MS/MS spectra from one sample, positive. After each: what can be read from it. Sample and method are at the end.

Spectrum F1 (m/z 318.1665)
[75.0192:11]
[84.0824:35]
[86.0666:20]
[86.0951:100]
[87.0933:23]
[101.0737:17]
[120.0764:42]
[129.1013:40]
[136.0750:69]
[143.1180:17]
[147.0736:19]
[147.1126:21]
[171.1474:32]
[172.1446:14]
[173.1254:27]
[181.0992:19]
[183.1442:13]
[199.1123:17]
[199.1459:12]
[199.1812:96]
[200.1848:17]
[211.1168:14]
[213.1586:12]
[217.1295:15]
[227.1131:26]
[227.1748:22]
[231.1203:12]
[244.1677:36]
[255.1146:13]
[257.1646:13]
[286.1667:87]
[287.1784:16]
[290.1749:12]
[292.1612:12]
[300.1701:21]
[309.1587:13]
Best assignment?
Tentative composition C13H24N3O6+. A better scan would help confirm this. Elutes at 1.7 min.

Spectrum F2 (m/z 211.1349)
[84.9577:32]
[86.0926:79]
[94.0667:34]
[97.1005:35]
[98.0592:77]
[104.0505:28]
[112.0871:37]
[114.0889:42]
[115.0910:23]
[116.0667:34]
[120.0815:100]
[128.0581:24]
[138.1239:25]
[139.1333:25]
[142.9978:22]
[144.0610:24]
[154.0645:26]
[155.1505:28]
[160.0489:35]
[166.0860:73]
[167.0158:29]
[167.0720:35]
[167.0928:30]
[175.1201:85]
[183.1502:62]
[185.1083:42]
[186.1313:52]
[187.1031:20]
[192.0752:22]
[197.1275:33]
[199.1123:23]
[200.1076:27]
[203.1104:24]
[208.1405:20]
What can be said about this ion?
Unassigned. Elutes at 1.7 min.

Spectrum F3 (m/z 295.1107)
[83.1127:5]
[84.0795:4] [C5H10N+]
[85.0384:6] [C3H5N2O+]
[86.0607:7] [C4H8NO+]
[86.0955:6] [C5H12N+]
[98.0616:4]
[99.0572:3]
[107.0484:14] [C7H7O+]
[109.0733:4]
[113.0695:6] [C5H9N2O+]
[121.0582:3]
[126.0456:5]
[127.0423:5]
[129.1019:5] [C6H13N2O+]
[132.0464:3]
[132.1026:4]
[136.0745:27] [C8H10NO+]
[137.0756:7]
[141.0624:5]
[147.0538:4]
[148.0427:4]
[158.0955:3]
[163.0829:3]
[164.1442:4]
[166.0865:3]
[172.0731:3]
[173.1322:8] [C13H17+]
[206.1010:3]
[219.1144:5]
[225.1667:3]
[231.1125:14] [C13H15N2O2+]
[247.1060:100] [C13H15N2O3+]
[248.1072:9]
[267.1140:12] [C13H19N2O2S+]
[273.1160:4]
[295.1087:5] [C14H19N2O3S+ precursor]
Which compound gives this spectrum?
Tentative composition C14H19N2O3S+. (p = 0.58). Elutes at 1.8 min.
Candidates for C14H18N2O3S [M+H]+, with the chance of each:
  CSCCC1NC(=O)C(Cc2ccc(O)cc2)NC1=O 14%
  other 86%

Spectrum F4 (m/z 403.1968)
[115.0599:13]
[117.0620:10]
[120.0795:12]
[125.0698:32] [C6H9N2O+]
[127.0850:12] [C6H11N2O+]
[130.0486:26] [C5H8NO3+]
[130.0615:37]
[132.0803:22] [C9H10N+]
[136.0721:27]
[137.0768:14]
[143.1151:16]
[144.0800:16] [C10H10N+]
[159.0899:62] [C10H11N2+]
[170.0568:35]
[187.0735:11] [C12H11O2+]
[193.0964:13] [C10H13N2O2+]
[201.0968:11] [C7H13N4O3+]
[219.1197:22]
[221.0907:27] [C11H13N2O3+]
[222.1003:14] [C14H12N3+]
[229.1504:15]
[244.1136:12] [C9H16N4O4+•]
[245.0895:11] [C13H13N2O3+]
[256.1449:78]
[257.1550:19]
[274.1385:12] [C11H20N3O5+]
[284.1400:100]
[285.1424:29]
[288.1374:11] [C18H16N4+•]
[289.1188:32]
[298.1645:12] [C15H24NO5+]
[302.1584:24] [C12H22N4O5+•]
[306.1492:41]
[386.1878:16]
[401.2889:21]
[403.1967:79] [C20H27N4O5+ precursor]
What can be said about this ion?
Tentative composition C20H27N4O5+. (p = 0.60). Elutes at 1.8 min.
Candidates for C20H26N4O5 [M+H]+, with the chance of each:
  CC(O)C(NC(=O)C1CCCN1C(=O)C(N)Cc1c[nH]c2ccccc12)C(=O)O 20%
  CC(O)C(NC(=O)C(Cc1c[nH]c2ccccc12)NC(=O)C1CCCN1)C(=O)O 19%
  other 61%

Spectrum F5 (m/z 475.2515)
[82.0660:4] [C5H8N+]
[83.0573:3]
[91.0557:6]
[110.0725:7]
[116.0688:5]
[120.0787:4]
[128.0688:3]
[129.1032:4]
[130.0548:4]
[136.0719:6]
[160.0610:4]
[170.0609:4]
[171.0790:3]
[189.0863:4]
[227.1368:8]
[229.0989:4]
[230.1068:4]
[242.2042:4]
[244.0910:3]
[244.1671:4]
[249.1194:100]
[250.1237:15]
[251.0803:36]
[251.1196:4]
[252.0881:5]
[265.0833:3]
[267.1280:6] [C8H19N4O6+]
[290.1479:4]
[301.1078:5]
[307.0663:3]
[353.7334:5]
[359.6880:6]
[360.6856:30]
[361.1850:9]
[368.1823:8]
[459.1717:3]
What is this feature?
Ion formula C22H36N4NaO6+; adduct and structure open. A better scan would help confirm this. (p = 0.92). Elutes at 1.8 min.

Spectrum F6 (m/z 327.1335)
[83.0644:5]
[84.0403:6]
[84.9567:5]
[86.0946:11]
[91.0512:9]
[102.9658:5]
[107.0493:56] [C7H7O+]
[108.0524:9]
[114.0436:13]
[116.0718:12]
[119.0485:13] [C8H7O+]
[120.0810:4]
[126.0547:5] [C6H8NO2+]
[134.0536:5]
[136.0745:100] [C8H10NO+]
[137.0795:28]
[151.9479:5]
[184.1535:4]
[185.1354:6]
[185.1676:16]
[215.1417:5] [C15H19O+]
[221.0907:18] [C11H13N2O3+]
[223.9969:5]
[227.1364:10]
[240.1400:5]
[254.1237:24]
[256.0971:11] [C15H14NO3+]
[263.0702:5] [C17H11O3+]
[271.9586:5]
[279.0103:5]
[295.0567:5]
[297.0494:10]
[299.1098:5]
[299.1405:15]
[325.1653:6]
[327.1375:50]
What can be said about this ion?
Likely formula C18H18N2O4 ([M+H]+, ion C18H19N2O4+). Likely class: Carboxylic acids and derivatives. (p = 0.89). Elutes at 1.8 min.
Candidates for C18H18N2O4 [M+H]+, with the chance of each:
  O=C1NC(Cc2ccc(O)cc2)C(=O)NC1Cc1ccc(O)cc1 49%
  other 51%

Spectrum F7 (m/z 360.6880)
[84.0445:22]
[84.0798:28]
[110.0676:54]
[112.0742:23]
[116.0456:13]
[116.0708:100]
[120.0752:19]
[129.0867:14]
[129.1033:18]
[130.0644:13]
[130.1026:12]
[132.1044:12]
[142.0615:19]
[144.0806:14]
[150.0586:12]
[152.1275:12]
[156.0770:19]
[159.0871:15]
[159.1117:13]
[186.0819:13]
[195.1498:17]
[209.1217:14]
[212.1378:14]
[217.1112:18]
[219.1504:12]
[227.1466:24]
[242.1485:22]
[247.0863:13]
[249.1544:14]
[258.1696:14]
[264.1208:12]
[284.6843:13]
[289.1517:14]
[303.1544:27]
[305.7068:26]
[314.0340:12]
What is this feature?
By mass alone: 144.0806 C10H10N+, 130.0644 C9H8N+, 116.0708 C5H10NO2+, 84.0798 C5H10N+, 84.0445 C4H6NO+. Elutes at 1.8 min.

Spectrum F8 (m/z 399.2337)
[86.0546:3]
[86.0936:13]
[110.0760:3]
[112.0849:6]
[116.0690:6]
[116.0857:3]
[125.0693:8]
[127.0891:3]
[129.0650:5] [C5H9N2O2+]
[129.0987:3]
[136.0742:3] [C8H10NO+]
[143.0784:4]
[158.0928:6]
[159.0904:8] [C10H11N2+]
[170.0548:3] [C6H8N3O3+]
[174.0402:3]
[181.0986:5]
[182.0978:3]
[225.1725:3]
[227.1038:4]
[227.1401:6] [C14H17N3+•]
[231.1255:3] [C14H17NO2+•]
[239.0063:3]
[244.1271:4] [C10H18N3O4+]
[256.1442:11] [C15H18N3O+]
[268.1433:3] [C16H18N3O+]
[284.1340:5] [C11H18N5O4+]
[286.1504:19] [C11H20N5O4+]
[287.1604:5]
[288.2079:4]
[291.1810:3] [C15H23N4O2+]
[329.1186:3]
[347.1117:9]
[368.1803:5]
[368.6884:4]
[399.2345:100] [C17H31N6O5+ precursor]
What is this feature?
Likely formula C17H30N6O5 ([M+H]+, ion C17H31N6O5+). A better scan would help confirm this. (p = 0.70). Elutes at 1.9 min.

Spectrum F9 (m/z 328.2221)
[86.0960:48] [C5H12N+]
[87.1000:7]
[91.0548:7] [C7H7+]
[107.0480:39] [C7H7O+]
[108.0509:6]
[113.0324:9]
[114.0435:8]
[116.0703:100] [C5H10NO2+]
[119.0482:6] [C8H7O+]
[127.0486:8] [C5H7N2O2+]
[132.0186:5]
[136.0743:89] [C8H10NO+]
[137.0786:12]
[139.0938:5]
[158.1002:6]
[159.0549:5] [C9H7N2O+]
[165.1003:6] [C9H13N2O+]
[184.1569:6]
[185.1632:83] [C10H21N2O+]
[197.1695:5]
[201.0059:5]
[210.0186:5]
[213.1606:44]
[221.0937:11]
[226.0892:5]
[240.9909:7]
[242.1134:5] [C10H16N3O4+]
[244.1676:7]
[254.1134:5]
[287.1215:7]
[297.0598:7]
[299.1397:18]
[301.0269:6]
[303.0630:5]
[318.6664:7]
[326.6615:5]
Annotation?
Tentatively Ile-Val-Pro, CCC(C)C(N)C(=O)NC(C(=O)N1CCCC1C(=O)O)C(C)C or a related isomer (C16H29N3O4, [M+H]+). Likely class: Carboxylic acids and derivatives. (p = 0.51). Elutes at 1.9 min.
Candidates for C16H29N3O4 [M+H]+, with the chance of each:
  Val-Leu-Pro, CC(C)CC(NC(=O)C(N)C(C)C)C(=O)N1CCCC1C(=O)O 17%
  Val-Ile-Pro, CCC(C)C(NC(=O)C(N)C(C)C)C(=O)N1CCCC1C(=O)O 11%
  Ile-Val-Pro, CCC(C)C(N)C(=O)NC(C(=O)N1CCCC1C(=O)O)C(C)C 9%
  Leu-Val-Pro, CC(C)CC(N)C(=O)NC(C(=O)N1CCCC1C(=O)O)C(C)C 7%
  other 56%

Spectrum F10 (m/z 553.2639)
[86.0576:9]
[107.0490:27] [C7H7O+]
[114.0410:10]
[124.0857:25] [C6H10N3+]
[127.0856:6] [C6H11N2O+]
[130.0861:6] [C6H12NO2+]
[136.0745:57] [C8H10NO+]
[167.0406:5]
[181.0981:18]
[187.0995:5]
[195.0722:5] [C4H11N4O5+]
[199.1421:7] [C10H19N2O2+]
[209.1045:22] [C11H15NO3+•]
[210.1053:6]
[226.9979:5]
[227.1392:86] [C11H19N2O3+]
[228.1451:8]
[229.1185:5] [C10H17N2O4+]
[251.1767:5] [C19H23+]
[276.1754:6] [C20H22N+]
[301.0257:6]
[304.1768:13] [C17H24N2O3+•]
[317.0833:5]
[322.1920:5]
[327.1341:100]
[328.1399:22]
[329.0192:5]
[345.0766:18]
[347.1084:7] [C18H19O7+]
[391.1542:9] [C24H23O5+]
[436.7010:5]
[437.1552:5] [C25H25O7+]
[438.2086:6]
[442.7179:6]
[525.2004:6]
[551.2313:8]
Identity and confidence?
Likely formula C29H36N4O7 ([M+H]+, ion C29H37N4O7+). (p = 0.79). Elutes at 1.9 min.

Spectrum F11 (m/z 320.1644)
[85.0829:12]
[86.0950:97] [C5H12N+]
[104.0517:41] [C4H10NS+]
[110.0732:33]
[112.0860:27] [C5H10N3+]
[113.0676:15]
[120.0804:40]
[129.1020:33] [C6H13N2O+]
[130.0570:16]
[135.0938:13] [C5H15N2S+]
[143.0864:19]
[143.1167:100] [C7H15N2O+]
[144.1146:18]
[150.0577:51] [C5H12NO2S+]
[159.1113:69] [C7H15N2O2+]
[167.1185:12]
[170.9957:12]
[171.1142:28]
[177.0827:18]
[177.1125:14] [C8H17O4+]
[185.0984:17] [C10H17OS+]
[188.1163:14] [C11H14N3+]
[199.1173:20]
[209.9746:14]
[227.1185:18] [C11H19N2OS+]
[228.1217:15] [C11H18NO4+]
[231.1256:16]
[233.1152:13]
[244.1222:14]
[244.1605:45]
[255.1138:36] [C12H19N2O2S+]
[274.1517:15]
[286.1350:16] [C13H22N2O3S+•]
[286.1640:40]
[300.1129:13]
[301.1665:16]
What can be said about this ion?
Likely formula C13H25N3O4S ([M+H]+, ion C13H26N3O4S+). A better scan would help confirm this. (p = 0.88). Elutes at 1.9 min.

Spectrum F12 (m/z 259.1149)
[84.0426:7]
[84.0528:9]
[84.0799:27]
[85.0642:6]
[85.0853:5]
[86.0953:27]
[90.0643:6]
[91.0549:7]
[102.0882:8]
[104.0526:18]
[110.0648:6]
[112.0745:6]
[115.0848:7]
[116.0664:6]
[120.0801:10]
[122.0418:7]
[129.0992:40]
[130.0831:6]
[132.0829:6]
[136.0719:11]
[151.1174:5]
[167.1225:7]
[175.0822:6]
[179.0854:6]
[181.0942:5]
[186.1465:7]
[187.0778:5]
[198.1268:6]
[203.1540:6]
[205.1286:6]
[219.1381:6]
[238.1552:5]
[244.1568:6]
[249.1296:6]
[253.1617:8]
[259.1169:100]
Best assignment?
By mass alone: 115.0848 C5H11N2O+, 91.0549 C7H7+, 86.0953 C5H12N+, 84.0799 C5H10N+. Elutes at 1.9 min.

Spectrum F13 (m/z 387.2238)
[86.0951:23] [C5H12N+]
[110.0713:16] [C5H8N3+]
[119.0476:11] [C8H7O+]
[121.0356:8]
[127.0809:12]
[128.0899:14]
[129.1039:11]
[130.0731:9]
[136.0756:25] [C8H10NO+]
[155.0809:34] [C7H11N2O2+]
[159.0755:10] [C6H11N2O3+]
[165.1066:8]
[169.1328:14] [C9H17N2O+]
[171.0828:8]
[173.0927:21] [C10H11N3+•]
[175.1033:8]
[175.1394:7]
[185.1663:8]
[199.1086:10] [C12H13N3+•]
[213.1639:8]
[221.0978:11]
[223.0939:7]
[227.1347:10] [C6H19N4O5+]
[229.1557:100] [C14H19N3+•]
[230.1566:12]
[234.1493:8] [C14H20NO2+]
[256.1284:17] [C11H18N3O4+]
[283.1229:11]
[286.1801:52]
[298.1566:8]
[315.1533:11] [C14H23N2O6+]
[315.2004:7] [C14H27N4O4+]
[333.1845:8]
[363.1774:14]
[372.8648:7]
[385.2314:17]
Which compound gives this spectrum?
Likely formula C17H30N4O6 ([M+H]+, ion C17H31N4O6+). (p = 0.72). Elutes at 2.0 min.

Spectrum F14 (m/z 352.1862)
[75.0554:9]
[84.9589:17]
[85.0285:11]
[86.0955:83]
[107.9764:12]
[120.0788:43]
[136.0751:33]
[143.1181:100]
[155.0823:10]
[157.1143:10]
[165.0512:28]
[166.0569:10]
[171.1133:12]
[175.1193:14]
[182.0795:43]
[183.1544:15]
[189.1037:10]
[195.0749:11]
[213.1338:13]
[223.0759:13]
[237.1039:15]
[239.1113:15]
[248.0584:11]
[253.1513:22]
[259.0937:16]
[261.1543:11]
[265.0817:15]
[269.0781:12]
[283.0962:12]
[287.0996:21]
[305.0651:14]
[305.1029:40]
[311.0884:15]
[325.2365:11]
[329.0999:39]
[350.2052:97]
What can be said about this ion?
Tentative composition C17H26N3O5+. Elutes at 2.0 min.

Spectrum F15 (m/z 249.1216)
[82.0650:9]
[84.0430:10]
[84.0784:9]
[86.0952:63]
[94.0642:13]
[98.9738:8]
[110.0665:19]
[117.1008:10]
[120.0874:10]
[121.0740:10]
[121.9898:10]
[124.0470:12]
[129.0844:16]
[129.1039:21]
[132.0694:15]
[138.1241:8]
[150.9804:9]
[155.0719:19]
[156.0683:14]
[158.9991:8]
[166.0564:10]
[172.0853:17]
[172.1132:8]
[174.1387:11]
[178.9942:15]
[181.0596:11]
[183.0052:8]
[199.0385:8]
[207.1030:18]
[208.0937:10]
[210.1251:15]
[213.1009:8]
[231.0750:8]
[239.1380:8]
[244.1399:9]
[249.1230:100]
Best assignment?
Losses from the precursor: 2 H2O to 213.1009, C5H8 to 181.0596. By mass alone: 117.1008 C5H13N2O+, 94.0642 C6H8N+, 86.0952 C5H12N+, 82.0650 C5H8N+. Elutes at 2.0 min.

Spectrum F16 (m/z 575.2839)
[115.0862:13] [C5H11N2O+]
[118.0667:14]
[120.0817:70]
[126.0481:12]
[136.0790:15]
[155.0851:12] [C12H11+]
[159.0952:10]
[166.0614:11]
[171.0677:11] [C11H9NO+•]
[183.1513:12]
[186.1252:12]
[205.0943:13]
[216.0963:34] [C8H14N3O4+]
[217.1392:19] [C7H17N6O2+]
[226.1268:22] [C8H20NO6+]
[227.1401:12] [C14H17N3+•]
[235.1201:17] [C16H15N2+]
[245.1285:57] [C14H17N2O2+]
[253.1463:12] [C17H19NO+•]
[260.1073:12]
[310.1322:10]
[314.1334:11] [C13H20N3O6+]
[314.1817:24]
[315.1484:13]
[331.1326:18] [C11H19N6O6+]
[331.1637:39] [C18H23N2O4+]
[332.1625:12] [C22H22NO2+]
[347.1707:13]
[350.2041:60]
[360.6745:25]
[419.7149:12]
[428.2138:53]
[470.2447:16] [C22H36N3O8+]
[558.3007:17]
[573.2703:10]
[575.2831:100] [C27H39N6O8+ precursor]
What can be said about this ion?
Ion formula C27H39N6O8+; adduct and structure open. Likely class: Polypeptides. A better scan would help confirm this. (p = 0.95). Elutes at 2.0 min.

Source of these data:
Species named by the depositors: Homo sapiens
Acquired on: maXis
This injection: material: culture supernatant; setting: anaerobic; medium: brain heart infusion broth; method: C18 reverse phase, positive ESI, maXis Impact HD; extract: SPE, 100% methanol elution; strain: Gardnerella vaginalis JCP8522
Study: HMP cultures full set
